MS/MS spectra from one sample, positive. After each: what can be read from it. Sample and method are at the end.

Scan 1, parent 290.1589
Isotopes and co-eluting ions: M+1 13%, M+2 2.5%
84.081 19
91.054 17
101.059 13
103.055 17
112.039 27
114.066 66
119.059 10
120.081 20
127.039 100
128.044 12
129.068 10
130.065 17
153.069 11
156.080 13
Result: Fragments with one fitting formula: 130.065 C9H8N+, 120.081 C8H10N+, 103.055 C8H7+, 84.081 C5H10N+. Often a marker: 130.065 (indole methylene), 120.081 (phenylalanine immonium), 84.081 (lysine or pipecolate immonium); isomers are possible. No confident formula. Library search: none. Retention 1.8 min. CE 15.

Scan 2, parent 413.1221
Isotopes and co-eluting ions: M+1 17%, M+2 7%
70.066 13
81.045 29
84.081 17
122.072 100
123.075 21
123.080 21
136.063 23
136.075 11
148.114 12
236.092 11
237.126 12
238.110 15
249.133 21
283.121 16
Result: Fragments with one fitting formula: 84.081 C5H10N+, 81.045 C4H5N2+, 70.066 C4H8N+. Often a marker: 84.081 (lysine or pipecolate immonium); isomers are possible. No confident formula. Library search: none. Retention 1.8 min. CE 15.

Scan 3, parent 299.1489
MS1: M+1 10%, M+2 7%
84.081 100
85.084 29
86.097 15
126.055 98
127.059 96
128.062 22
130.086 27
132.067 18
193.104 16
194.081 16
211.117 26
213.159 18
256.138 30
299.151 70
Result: Fragments with one fitting formula: 86.097 C5H12N+, 84.081 C5H10N+. Often a marker: 86.097 (leucine or isoleucine immonium), 84.081 (lysine or pipecolate immonium); isomers are possible. No confident formula. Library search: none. Retention 1.9 min. CE 15.

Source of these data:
Mass spectrometer: Waters SYNAPT G2-S
